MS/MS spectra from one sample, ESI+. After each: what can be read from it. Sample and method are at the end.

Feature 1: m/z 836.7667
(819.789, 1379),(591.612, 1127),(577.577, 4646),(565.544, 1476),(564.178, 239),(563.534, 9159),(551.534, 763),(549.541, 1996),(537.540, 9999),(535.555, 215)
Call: Best ion formula, uncertain: C52H102NO6+. Eluted at 1674 s.

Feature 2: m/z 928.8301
(911.831, 9999) <C59H109NO5+•>,(893.844, 1078),(655.622, 734) <C41H83O5+>,(631.582, 3752),(629.612, 9311) <C42H79NO2+•>,(627.668, 1080),(606.627, 318),(605.616, 464),(603.587, 3171),(601.585, 4284),(580.614, 242),(577.539, 453),(575.612, 247)
Call: Composition C59H110NO6+; not identified further. Likely class: Glycerolipids. This scan alone may not settle the call. Estimated probability 0.94. Eluted at 1698 s.

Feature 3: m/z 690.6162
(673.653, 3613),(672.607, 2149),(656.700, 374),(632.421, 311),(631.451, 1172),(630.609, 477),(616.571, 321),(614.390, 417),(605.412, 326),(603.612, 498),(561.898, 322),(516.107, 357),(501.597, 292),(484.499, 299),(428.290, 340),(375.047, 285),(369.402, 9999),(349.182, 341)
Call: Best ion formula, uncertain: C47H80NO2+. This scan alone may not settle the call. Much of the strong signal is not assigned to this ion. Eluted at 1704 s.

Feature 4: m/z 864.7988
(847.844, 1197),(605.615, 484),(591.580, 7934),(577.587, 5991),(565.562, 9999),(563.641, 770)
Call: Composition C54H106NO6+; not identified further. This scan alone may not settle the call. Eluted at 1704 s.

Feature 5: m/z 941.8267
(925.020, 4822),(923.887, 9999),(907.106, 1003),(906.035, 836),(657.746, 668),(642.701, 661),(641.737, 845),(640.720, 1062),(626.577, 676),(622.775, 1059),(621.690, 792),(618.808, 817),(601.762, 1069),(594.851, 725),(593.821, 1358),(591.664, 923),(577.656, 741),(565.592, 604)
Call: Best ion formula, uncertain: C59H109N2O6+. Another ion of the same compound would help confirm this. Eluted at 1668 s.

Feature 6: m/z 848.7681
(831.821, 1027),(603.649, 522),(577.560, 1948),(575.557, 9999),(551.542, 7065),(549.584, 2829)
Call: Composition C53H102NO6+; not identified further. This scan alone may not settle the call. Eluted at 1669 s.

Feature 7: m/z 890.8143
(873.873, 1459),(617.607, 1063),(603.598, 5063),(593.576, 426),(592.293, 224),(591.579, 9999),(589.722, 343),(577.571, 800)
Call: Composition C56H108NO6+; not identified further. This scan alone may not settle the call. Eluted at 1704 s.

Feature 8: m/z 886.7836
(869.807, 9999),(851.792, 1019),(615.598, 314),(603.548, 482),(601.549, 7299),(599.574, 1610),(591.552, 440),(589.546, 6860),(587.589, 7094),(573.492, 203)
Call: Best ion formula, uncertain: C56H104NO6+. Much of the strong signal is not assigned to this ion. Eluted at 1651 s.

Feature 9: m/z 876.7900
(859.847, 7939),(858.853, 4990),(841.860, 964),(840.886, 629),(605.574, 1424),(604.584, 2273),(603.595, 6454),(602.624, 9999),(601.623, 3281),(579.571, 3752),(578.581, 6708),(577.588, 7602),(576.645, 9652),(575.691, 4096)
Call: Best ion formula, uncertain: C55H104NO6+. What was isolated is the M+2 isotope of that ion. Eluted at 1663 s.

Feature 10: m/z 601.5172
(601.519, 9999) <precursor>,(265.253, 1439) <C18H33O+>,(263.237, 1825) <C18H31O+>,(245.226, 809) <C18H29+>,(163.148, 1249) <C12H19+>,(161.133, 937) <C12H17+>,(149.133, 1649) <C11H17+>,(147.117, 874) <C11H15+>,(137.133, 1008) <C10H17+>,(135.117, 2888) <C10H15+>,(133.101, 959) <C10H13+>,(123.117, 2224) <C9H15+>,(121.101, 3442) <C9H13+>,(109.101, 4265) <C8H13+>,(107.085, 1671) <C8H11+>,(97.101, 1871) <C7H13+>,(95.085, 5947) <C7H11+>,(93.070, 1789) <C7H9+>
Call: Ion C39H69O4+, likely [M+H-H2O]+ of C39H70O5; structure open. Estimated probability 0.85. Eluted at 1676 s.

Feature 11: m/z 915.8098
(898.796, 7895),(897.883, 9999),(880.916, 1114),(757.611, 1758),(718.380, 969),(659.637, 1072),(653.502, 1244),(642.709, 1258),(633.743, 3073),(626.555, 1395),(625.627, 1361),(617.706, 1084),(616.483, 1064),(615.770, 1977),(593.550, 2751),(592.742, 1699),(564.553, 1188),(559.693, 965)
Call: Best ion formula, uncertain: C57H107N2O6+. Another ion of the same compound would help confirm this. Eluted at 1666 s.

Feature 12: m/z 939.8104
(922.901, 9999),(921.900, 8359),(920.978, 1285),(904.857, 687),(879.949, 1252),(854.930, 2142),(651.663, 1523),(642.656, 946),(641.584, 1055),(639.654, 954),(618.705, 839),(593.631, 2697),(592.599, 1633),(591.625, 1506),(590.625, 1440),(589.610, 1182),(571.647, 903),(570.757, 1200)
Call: Best ion formula, uncertain: C59H107N2O6+. Another ion of the same compound would help confirm this. Eluted at 1658 s.

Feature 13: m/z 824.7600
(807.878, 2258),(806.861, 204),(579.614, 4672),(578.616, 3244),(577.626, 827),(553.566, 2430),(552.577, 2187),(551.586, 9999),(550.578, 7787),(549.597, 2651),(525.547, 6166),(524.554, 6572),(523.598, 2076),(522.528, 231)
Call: Best ion formula, uncertain: C51H100NO6+. What was isolated is the M+2 isotope of that ion. Eluted at 1664 s.

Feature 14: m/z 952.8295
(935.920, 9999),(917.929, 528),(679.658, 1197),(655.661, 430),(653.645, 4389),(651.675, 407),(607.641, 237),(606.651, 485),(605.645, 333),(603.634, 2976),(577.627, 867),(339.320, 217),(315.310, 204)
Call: Composition C61H110NO6+; not identified further. This scan alone may not settle the call. Much of the strong signal is not assigned to this ion. Eluted at 1679 s.

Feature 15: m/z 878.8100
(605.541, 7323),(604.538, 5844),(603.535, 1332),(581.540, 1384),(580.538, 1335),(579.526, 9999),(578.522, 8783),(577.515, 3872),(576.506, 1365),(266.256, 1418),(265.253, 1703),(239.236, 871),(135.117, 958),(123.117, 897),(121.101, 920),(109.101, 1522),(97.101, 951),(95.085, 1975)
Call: Best ion formula, uncertain: C55H106NO6+. What was isolated is the M+2 isotope of that ion. Eluted at 1700 s.

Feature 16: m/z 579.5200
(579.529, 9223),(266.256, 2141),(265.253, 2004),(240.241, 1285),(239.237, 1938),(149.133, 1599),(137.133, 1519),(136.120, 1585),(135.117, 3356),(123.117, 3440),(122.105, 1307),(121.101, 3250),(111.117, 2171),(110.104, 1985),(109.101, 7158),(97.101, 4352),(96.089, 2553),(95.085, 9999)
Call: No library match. No confident formula. Small ions: 149.133 C11H17+, 137.133 C10H17+, 135.117 C10H15+, 123.117 C9H15+, 121.101 C9H13+, 111.117 C8H15+, 109.101 C8H13+, 97.101 C7H13+, 95.085 C7H11+. Eluted at 1696 s.

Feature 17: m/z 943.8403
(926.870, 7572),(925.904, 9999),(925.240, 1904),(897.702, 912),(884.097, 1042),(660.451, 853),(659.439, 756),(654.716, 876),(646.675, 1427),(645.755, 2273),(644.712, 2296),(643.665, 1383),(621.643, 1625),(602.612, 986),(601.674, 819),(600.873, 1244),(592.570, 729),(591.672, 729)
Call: Best ion formula, uncertain: C59H111N2O6+. Another ion of the same compound would help confirm this. Eluted at 1698 s.

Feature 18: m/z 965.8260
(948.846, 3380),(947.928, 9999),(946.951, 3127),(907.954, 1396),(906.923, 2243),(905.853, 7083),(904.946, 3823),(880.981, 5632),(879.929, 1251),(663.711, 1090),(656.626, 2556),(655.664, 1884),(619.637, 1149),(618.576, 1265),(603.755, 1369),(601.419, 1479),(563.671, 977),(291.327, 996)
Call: Best ion formula, uncertain: C61H109N2O6+. Another ion of the same compound would help confirm this. Eluted at 1658 s.

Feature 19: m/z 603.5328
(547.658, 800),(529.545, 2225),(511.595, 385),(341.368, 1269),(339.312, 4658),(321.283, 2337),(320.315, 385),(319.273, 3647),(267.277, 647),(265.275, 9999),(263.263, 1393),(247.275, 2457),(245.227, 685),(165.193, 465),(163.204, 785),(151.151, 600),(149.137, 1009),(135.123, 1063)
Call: Best ion formula, uncertain: C39H71O4+. This scan alone may not settle the call. Eluted at 1700 s.

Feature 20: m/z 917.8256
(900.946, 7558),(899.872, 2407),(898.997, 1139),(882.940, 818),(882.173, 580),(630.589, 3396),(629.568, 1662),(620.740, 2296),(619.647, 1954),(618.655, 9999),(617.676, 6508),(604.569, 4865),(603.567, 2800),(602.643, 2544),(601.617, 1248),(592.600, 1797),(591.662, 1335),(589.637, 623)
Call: Best ion formula, uncertain: C57H109N2O6+. Another ion of the same compound would help confirm this. Eluted at 1702 s.

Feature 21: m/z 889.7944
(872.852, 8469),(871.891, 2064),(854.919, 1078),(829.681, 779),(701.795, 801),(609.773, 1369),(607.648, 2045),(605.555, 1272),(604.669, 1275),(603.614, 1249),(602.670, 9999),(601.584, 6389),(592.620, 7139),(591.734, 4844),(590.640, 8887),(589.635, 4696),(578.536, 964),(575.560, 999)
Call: Best ion formula, uncertain: C55H105N2O6+. Another ion of the same compound would help confirm this. Eluted at 1670 s.

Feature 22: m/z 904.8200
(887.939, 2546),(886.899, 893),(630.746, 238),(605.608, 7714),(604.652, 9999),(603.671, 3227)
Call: Best ion formula, uncertain: C57H108NO6+. What was isolated is the M+2 isotope of that ion. Estimated probability 0.54. Eluted at 1692 s.

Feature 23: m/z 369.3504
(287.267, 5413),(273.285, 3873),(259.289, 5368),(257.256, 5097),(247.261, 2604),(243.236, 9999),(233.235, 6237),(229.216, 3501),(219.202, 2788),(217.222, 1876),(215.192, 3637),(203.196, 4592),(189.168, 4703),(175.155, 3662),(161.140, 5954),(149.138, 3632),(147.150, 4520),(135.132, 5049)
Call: Best ion formula, uncertain: C27H45+. This scan alone may not settle the call. Much of the strong signal is not assigned to this ion. Eluted at 1675 s.

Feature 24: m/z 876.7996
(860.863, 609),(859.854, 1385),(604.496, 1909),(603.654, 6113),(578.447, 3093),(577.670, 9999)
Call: Composition C55H106NO6+; not identified further. This scan alone may not settle the call. Eluted at 1688 s.

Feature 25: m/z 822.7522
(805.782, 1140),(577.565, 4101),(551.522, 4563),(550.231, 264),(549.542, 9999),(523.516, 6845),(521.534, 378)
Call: Best ion formula, uncertain: C51H100NO6+. This scan alone may not settle the call. Eluted at 1669 s.

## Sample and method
Instrument: LTQ Velos ETD
Run type: pooled QC
Method: LC-MS/MS lipidomics, positive mode
Title: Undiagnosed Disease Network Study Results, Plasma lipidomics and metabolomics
